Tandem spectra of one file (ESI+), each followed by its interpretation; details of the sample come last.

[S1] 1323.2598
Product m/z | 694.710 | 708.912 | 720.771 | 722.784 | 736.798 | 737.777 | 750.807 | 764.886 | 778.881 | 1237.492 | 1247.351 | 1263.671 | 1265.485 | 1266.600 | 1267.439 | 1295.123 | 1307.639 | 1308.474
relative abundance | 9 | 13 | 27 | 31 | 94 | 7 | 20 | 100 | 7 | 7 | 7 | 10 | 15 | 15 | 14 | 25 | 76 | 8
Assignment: Best ion formula, uncertain: C90H164NO4+. This ion alone may not settle the call. Some main peaks are unassigned, so the spectrum may be mixed. RT = 73.6 min

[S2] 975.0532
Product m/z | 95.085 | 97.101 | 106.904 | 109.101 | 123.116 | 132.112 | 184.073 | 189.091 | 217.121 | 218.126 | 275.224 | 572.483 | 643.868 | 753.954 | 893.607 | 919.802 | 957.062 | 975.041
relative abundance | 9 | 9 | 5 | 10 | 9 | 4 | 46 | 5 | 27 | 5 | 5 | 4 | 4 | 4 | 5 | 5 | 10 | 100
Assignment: Low-mass fragments fit 132.112 C5H14N3O+, 123.116 C9H15+, 109.101 C8H13+, 97.101 C7H13+, 95.085 C7H11+. No formula scored well. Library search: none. RT = 73.7 min

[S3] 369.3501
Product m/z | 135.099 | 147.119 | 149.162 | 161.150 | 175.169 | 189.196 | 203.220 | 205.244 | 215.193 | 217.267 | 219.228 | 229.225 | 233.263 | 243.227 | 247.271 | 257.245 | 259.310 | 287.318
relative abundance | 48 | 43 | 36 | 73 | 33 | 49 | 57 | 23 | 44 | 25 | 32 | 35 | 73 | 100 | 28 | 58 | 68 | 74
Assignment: The ion is C27H45+. A better scan would help confirm this. Some main peaks are unassigned, so the spectrum may be mixed. RT = 73.8 min

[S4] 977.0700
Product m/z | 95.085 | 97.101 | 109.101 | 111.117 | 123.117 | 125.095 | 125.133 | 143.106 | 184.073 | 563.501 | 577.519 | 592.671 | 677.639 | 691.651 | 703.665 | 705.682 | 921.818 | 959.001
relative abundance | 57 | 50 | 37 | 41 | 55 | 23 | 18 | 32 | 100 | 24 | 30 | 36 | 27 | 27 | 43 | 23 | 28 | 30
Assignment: Low-mass fragments fit 125.133 C9H17+, 123.117 C9H15+, 111.117 C8H15+, 109.101 C8H13+, 97.101 C7H13+, 95.085 C7H11+. No formula scored well. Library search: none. RT = 73.8 min

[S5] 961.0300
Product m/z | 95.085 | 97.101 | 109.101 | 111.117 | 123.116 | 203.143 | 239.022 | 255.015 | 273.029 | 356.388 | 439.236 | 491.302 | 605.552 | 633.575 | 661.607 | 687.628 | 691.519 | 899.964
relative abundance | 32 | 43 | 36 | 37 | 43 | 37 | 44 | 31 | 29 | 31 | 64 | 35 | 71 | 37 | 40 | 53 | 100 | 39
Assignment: Low-mass fragments fit 123.116 C9H15+, 111.117 C8H15+, 109.101 C8H13+, 97.101 C7H13+, 95.085 C7H11+. No formula scored well. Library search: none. RT = 73.9 min

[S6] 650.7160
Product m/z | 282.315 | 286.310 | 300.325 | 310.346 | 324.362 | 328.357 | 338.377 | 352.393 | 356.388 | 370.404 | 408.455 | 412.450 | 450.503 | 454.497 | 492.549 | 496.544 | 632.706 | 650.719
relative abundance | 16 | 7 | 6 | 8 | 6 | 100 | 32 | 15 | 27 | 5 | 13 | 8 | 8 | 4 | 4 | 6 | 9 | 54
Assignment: Best ion formula, uncertain: C44H92NO+. Estimated probability 0.68. RT = 74.1 min.
Assigned peaks: 650.719: C44H92NO+ (precursor); 632.706: C44H90N+ (H2O lost); 496.544: C33H70NO+; 492.549: C34H70N+; 450.503: C31H64N+; 412.450: C27H58NO+; 408.455: C28H58N+; 370.404: C24H52NO+; 356.388: C23H50NO+; 352.393: C24H50N+; 338.377: C23H48N+; 328.357: C21H46NO+; 324.362: C22H46N+; 310.346: C21H44N+; 300.325: C19H42NO+; 286.310: C18H40NO+; 282.315: C19H40N+

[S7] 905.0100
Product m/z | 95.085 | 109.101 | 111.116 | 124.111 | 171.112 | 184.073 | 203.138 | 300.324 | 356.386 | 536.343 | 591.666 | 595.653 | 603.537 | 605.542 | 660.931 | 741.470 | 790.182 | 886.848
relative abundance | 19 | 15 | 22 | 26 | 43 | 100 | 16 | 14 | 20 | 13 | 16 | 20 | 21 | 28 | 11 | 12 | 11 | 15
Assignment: Low-mass fragments fit 124.111 C8H14N+, 111.116 C8H15+, 109.101 C8H13+, 95.085 C7H11+. No formula scored well. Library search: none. RT = 74.2 min

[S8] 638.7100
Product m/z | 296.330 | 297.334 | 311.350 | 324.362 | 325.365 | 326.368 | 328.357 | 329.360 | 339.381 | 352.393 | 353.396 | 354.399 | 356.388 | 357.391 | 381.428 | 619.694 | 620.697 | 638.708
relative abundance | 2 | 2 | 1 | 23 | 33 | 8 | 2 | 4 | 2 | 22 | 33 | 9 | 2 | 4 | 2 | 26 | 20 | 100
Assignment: Likely inorganic or metal-containing ion. A better scan would help confirm this. Estimated probability 0.78. RT = 74.2 min

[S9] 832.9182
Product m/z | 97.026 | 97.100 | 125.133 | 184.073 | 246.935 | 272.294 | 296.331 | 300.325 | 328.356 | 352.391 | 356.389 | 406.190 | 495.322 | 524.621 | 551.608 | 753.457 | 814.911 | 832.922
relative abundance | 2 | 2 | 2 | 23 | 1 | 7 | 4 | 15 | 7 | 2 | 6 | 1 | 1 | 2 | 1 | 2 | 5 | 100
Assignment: Mass differences fit H2O to 814.911. Low-mass fragments fit 125.133 C9H17+, 97.100 C7H13+. No formula scored well. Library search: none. RT = 74.2 min

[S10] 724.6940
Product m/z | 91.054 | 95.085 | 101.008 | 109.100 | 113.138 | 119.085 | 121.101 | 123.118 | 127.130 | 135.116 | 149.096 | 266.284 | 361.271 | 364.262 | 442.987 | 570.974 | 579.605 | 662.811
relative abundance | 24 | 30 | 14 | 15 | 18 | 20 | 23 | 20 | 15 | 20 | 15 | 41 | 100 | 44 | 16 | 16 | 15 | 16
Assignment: Best ion formula, uncertain: C49H90NO2+. RT = 74.3 min

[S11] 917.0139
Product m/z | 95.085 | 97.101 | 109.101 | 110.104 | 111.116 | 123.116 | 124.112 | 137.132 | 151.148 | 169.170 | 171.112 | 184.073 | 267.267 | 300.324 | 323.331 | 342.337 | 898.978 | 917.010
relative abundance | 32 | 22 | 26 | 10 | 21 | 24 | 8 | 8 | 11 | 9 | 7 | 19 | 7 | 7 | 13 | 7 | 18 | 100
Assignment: Low-mass fragments fit 169.170 C10H21N2+, 151.148 C11H19+, 137.132 C10H17+, 124.112 C8H14N+, 123.116 C9H15+, 111.116 C8H15+, 109.101 C8H13+, 97.101 C7H13+, 95.085 C7H11+. No formula scored well. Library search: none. RT = 74.3 min

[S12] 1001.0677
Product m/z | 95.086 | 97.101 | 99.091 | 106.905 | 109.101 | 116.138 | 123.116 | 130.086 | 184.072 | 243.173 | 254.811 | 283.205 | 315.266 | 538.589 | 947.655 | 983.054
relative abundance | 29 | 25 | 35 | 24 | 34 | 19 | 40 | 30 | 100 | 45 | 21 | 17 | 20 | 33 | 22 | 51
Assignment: Low-mass fragments fit 123.116 C9H15+, 109.101 C8H13+, 99.091 C5H11N2+, 97.101 C7H13+, 95.086 C7H11+. No formula scored well. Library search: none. RT = 74.3 min

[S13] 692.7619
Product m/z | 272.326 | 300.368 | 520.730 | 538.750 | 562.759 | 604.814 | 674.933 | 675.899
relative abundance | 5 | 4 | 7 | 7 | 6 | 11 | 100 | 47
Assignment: Likely inorganic or metal-containing ion. A better scan would help confirm this. Estimated probability 0.77. RT = 74.4 min

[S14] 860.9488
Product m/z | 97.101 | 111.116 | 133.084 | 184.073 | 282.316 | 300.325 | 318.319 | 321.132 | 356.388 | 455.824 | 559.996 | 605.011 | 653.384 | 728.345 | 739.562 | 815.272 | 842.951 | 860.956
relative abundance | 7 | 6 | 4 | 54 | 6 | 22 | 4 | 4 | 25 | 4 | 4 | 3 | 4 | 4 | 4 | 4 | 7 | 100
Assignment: Low-mass fragments fit 111.116 C8H15+, 97.101 C7H13+. No formula scored well. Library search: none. RT = 74.4 min

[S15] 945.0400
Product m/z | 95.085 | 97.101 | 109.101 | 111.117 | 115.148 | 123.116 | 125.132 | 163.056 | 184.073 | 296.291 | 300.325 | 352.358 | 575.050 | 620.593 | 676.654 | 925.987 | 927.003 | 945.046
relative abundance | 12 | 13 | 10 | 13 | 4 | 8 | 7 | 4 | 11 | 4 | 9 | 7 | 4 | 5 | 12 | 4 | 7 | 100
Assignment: Low-mass fragments fit 125.132 C9H17+, 123.116 C9H15+, 115.148 C8H19+, 111.117 C8H15+, 109.101 C8H13+, 97.101 C7H13+, 95.085 C7H11+. No formula scored well. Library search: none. RT = 74.6 min

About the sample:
Sample origin: Homo sapiens
Acquired on: LTQ Orbitrap Velos
Treatment: mock infection (control)
Method: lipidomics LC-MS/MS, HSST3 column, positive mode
Material: primary lung fibroblasts
Time: 48 h
Project: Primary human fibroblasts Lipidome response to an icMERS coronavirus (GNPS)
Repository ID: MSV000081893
